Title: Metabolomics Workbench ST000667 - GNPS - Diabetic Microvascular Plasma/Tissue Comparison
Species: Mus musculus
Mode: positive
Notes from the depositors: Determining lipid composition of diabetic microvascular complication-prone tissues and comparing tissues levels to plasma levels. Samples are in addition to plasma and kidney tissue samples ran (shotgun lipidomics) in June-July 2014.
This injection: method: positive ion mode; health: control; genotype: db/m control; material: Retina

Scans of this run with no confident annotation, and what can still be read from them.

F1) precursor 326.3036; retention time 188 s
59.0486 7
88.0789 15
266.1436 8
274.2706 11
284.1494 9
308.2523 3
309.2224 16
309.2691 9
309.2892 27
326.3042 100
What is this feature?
Best ion formula, uncertain: C20H40NO2+.

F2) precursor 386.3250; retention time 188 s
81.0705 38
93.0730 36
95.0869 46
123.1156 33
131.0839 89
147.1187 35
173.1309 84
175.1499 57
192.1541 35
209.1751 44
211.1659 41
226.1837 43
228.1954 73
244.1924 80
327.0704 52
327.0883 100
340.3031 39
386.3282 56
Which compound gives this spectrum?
Best ion formula, uncertain: C22H44NO4+. Another ion of the same compound would help confirm this. Much of the strong signal is not assigned to this ion.

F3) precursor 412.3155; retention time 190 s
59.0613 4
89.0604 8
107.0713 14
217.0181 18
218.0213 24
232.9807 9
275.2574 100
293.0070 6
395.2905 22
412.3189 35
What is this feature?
Neutral losses: NH3 to 395.2905. Candidate ion formulas, none certain: C22H42N3O4+ 0.76. Top candidate: [M+H]+ of C22H41N3O4. Under C22H42N3O4+: fragments: 395.2905 C22H39N2O4+, 275.2574 C16H35O3+, 59.0613 C2H7N2+. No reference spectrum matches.

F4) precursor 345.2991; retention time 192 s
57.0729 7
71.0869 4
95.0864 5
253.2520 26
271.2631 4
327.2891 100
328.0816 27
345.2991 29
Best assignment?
Tentatively the lipid MG 17:0 (C20H40O4, [M+H]+). Estimated probability 0.62.
Fragment ions: 95.0864 = C7H11+ | 253.2520 = C17H33O+ (C3H8O3 lost) | 271.2631 = C17H35O2+ (C3H6O2 lost) | 327.2891 = C20H39O3+ (H2O lost) | 345.2991 = C20H41O4+ precursor

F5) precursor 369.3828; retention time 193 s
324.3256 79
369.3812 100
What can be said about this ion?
Likely formula C23H48N2O ([M+H]+, ion C23H49N2O+). Estimated probability 0.77.
Fragment ions: 324.3256 = C21H42NO+ (C2H7N lost) | 369.3812 = C23H49N2O+ precursor
Candidates for C23H48N2O [M+H]+, with the chance of each: Stearamidopropyl dimethylamine, CCCCCCCCCCCCCCCCCC(=O)NCCCN(C)C 0.39 | N-[3-(dimethylamino)propyl]-16-methylheptadecanamide, CC(C)CCCCCCCCCCCCCCC(=O)NCCCN(C)C 0.28 | N-[1-(dimethylamino)propan-2-yl]octadecanamide, CCCCCCCCCCCCCCCCCC(=O)NC(C)CN(C)C 0.08 | none of these 0.25

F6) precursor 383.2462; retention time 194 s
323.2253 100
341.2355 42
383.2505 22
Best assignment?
Neutral losses: C2H2O to 341.2355, C2H4O2 to 323.2253. No confident formula. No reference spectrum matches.

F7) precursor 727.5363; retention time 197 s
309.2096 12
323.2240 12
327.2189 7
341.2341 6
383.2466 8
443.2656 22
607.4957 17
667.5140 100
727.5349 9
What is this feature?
Candidate ion formulas, none certain: C40H76N2O7P+ 0.24. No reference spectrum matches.

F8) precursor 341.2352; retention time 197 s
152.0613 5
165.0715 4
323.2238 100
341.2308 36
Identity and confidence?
Probably not a sample metabolite as such: calcium adduct ion, CaC18H37O3+. Estimated probability 0.53.

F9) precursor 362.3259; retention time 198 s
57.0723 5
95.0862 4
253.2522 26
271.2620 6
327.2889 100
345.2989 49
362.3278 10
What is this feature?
Likely the lipid MG 17:0 (C20H40O4, [M+NH4]+). Estimated probability 0.83.
Fragment ions: 95.0862 = C7H11+ | 253.2522 = C17H33O+ | 271.2620 = C17H35O2+ (C3H9NO2 lost) | 327.2889 = C20H39O3+ (H2O + NH3 lost) | 345.2989 = C20H41O4+ (NH3 lost) | 362.3278 = C20H44NO4+ precursor

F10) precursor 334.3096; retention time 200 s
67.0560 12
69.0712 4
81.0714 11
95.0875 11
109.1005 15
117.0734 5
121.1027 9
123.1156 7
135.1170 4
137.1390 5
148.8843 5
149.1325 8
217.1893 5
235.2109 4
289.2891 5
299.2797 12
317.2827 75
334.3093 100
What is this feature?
The ion is C22H40NO+. This scan alone may not settle the call. Estimated probability 0.97.
Fragment ions: 109.1005 = C8H13+ | 135.1170 = C10H15+ | 149.1325 = C11H17+ | 289.2891 = C21H37+ (CH3NO lost) | 317.2827 = C22H37O+ (NH3 lost) | 334.3093 = C22H40NO+ precursor

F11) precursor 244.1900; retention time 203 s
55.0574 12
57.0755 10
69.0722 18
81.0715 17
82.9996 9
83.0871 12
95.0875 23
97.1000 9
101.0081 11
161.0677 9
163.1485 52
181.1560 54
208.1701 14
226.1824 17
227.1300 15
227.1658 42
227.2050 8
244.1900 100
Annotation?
The ion is C13H26NO3+. Another ion of the same compound would help confirm this.

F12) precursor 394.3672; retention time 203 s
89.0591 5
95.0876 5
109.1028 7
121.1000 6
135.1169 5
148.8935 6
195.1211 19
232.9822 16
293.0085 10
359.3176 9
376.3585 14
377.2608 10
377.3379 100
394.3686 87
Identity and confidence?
Neutral losses: H2O to 376.3585. Fragments with one fitting formula: 89.0591 C4H9O2+. No confident formula. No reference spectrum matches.

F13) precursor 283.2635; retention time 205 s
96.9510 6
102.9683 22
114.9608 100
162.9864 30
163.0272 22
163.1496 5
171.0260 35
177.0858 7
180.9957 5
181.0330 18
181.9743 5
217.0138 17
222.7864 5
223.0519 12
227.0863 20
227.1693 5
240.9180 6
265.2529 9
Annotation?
Best ion formula, uncertain: C18H35O2+. Much of the strong signal is not assigned to this ion.

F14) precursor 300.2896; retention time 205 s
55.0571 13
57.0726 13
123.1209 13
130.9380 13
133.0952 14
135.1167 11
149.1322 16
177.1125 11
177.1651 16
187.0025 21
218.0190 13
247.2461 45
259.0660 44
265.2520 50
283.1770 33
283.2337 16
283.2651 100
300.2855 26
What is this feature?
Neutral losses: NH3 to 283.2651. No confident formula. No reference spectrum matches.

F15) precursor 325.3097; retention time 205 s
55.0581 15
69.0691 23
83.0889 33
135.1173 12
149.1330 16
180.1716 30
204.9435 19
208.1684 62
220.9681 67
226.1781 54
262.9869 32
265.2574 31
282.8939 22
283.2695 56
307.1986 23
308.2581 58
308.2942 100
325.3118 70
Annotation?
Fragments with one fitting formula: 69.0691 C5H9+. No confident formula. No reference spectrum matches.

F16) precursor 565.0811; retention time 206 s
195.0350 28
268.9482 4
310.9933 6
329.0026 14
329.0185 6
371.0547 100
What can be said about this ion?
Candidate ion formulas, none certain: C16H27N2O16P2+ 0.31. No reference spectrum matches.

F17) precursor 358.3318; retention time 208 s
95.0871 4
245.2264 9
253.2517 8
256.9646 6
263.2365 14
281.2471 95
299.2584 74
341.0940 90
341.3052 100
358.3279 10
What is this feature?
Best ion formula, uncertain: C21H44NO3+. Estimated probability 0.69.
Fragment ions: 245.2264 = C18H29+ | 253.2517 = C17H33O+ | 263.2365 = C18H31O+ (C3H13NO2 lost) | 281.2471 = C18H33O2+ (C3H11NO lost) | 299.2584 = C18H35O3+ (C3H9N lost) | 341.3052 = C21H41O3+ (NH3 lost) | 358.3279 = C21H44NO3+ precursor

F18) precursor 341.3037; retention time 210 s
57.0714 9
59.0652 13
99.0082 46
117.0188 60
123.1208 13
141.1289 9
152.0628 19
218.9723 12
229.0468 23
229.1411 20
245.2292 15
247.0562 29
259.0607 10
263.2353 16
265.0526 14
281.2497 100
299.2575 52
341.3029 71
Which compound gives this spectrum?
Neutral losses: C3H6 to 299.2575. Fragments with one fitting formula: 117.0188 C4H5O4+, 99.0082 C4H3O3+. No confident formula. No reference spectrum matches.

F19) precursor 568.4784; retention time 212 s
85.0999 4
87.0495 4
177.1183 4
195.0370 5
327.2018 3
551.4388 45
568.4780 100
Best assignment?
Best ion formula, uncertain: C30H66NO8+. This scan alone may not settle the call.

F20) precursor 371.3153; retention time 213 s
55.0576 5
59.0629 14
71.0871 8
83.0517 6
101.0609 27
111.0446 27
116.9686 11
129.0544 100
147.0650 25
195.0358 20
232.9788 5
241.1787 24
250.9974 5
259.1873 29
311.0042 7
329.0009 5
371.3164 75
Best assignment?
[M+H]+ of C22H42O4, probably Di(2-ethylhexyl) adipate, CCCCC(CC)COC(=O)CCCCC(=O)OCC(CC)CCCC. Estimated probability 0.74.
Fragment ions: 111.0446 = C6H7O2+ | 129.0544 = C6H9O3+ | 147.0650 = C6H11O4+ | 241.1787 = C14H25O3+ | 371.3164 = C22H43O4+ precursor
Candidates for C22H42O4 [M+H]+, with the chance of each: Di(2-ethylhexyl) adipate, CCCCC(CC)COC(=O)CCCCC(=O)OCC(CC)CCCC 0.74 | Dioctyl adipate, CCCCCCCCOC(=O)CCCCC(=O)OCCCCCCCC 0.05 | none of these 0.21

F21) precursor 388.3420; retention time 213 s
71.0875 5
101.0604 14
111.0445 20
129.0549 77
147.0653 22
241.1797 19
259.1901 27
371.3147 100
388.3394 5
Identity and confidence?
[M+NH4]+ of C22H42O4, probably Di(2-ethylhexyl) adipate, CCCCC(CC)COC(=O)CCCCC(=O)OCC(CC)CCCC. Estimated probability 0.85.
Fragment ions: 101.0604 = C5H9O2+ | 111.0445 = C6H7O2+ | 129.0549 = C6H9O3+ | 147.0653 = C6H11O4+ | 259.1901 = C14H27O4+ | 371.3147 = C22H43O4+ (NH3 lost) | 388.3394 = C22H46NO4+ precursor
Candidates for C22H42O4 [M+NH4]+, with the chance of each: Di(2-ethylhexyl) adipate, CCCCC(CC)COC(=O)CCCCC(=O)OCC(CC)CCCC 0.85 | Dioctyl adipate, CCCCCCCCOC(=O)CCCCC(=O)OCCCCCCCC 0.07 | none of these 0.08

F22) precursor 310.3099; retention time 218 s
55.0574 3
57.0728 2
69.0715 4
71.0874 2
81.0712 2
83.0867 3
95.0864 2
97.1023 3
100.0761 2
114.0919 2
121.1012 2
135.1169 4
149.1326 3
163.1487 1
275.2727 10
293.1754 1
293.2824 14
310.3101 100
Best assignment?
Tentatively the lipid FA 20:1 amide (C20H39NO, [M+H]+). Estimated probability 0.62.
Fragment ions: 95.0864 = C7H11+ | 100.0761 = C5H10NO+ | 114.0919 = C6H12NO+ | 121.1012 = C9H13+ | 135.1169 = C10H15+ | 149.1326 = C11H17+ | 163.1487 = C12H19+ | 275.2727 = C20H35+ (H2O + NH3 lost) | 293.2824 = C20H37O+ (NH3 lost) | 310.3101 = C20H40NO+ precursor

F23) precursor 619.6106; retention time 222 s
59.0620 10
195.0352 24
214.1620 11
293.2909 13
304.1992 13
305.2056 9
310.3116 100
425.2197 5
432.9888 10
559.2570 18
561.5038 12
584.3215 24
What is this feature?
Best ion formula, uncertain: C40H79N2O2+.

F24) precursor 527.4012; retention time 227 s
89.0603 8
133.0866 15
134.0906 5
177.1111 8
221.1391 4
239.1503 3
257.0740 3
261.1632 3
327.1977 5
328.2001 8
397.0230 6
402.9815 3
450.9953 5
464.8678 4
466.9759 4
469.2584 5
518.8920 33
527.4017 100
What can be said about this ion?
Fragments with one fitting formula: 133.0866 C6H13O3+, 89.0603 C4H9O2+. Possible markers: 133.0866 (polyethylene glycol unit), 89.0603 (polyethylene glycol unit). No confident formula. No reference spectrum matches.

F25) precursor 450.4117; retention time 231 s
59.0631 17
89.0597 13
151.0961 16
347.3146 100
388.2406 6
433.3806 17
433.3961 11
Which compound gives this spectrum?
Best ion formula, uncertain: C25H56NO5+. Estimated probability 0.61.
Fragment ions: 151.0961 = C6H15O4+ | 347.3146 = C20H43O4+
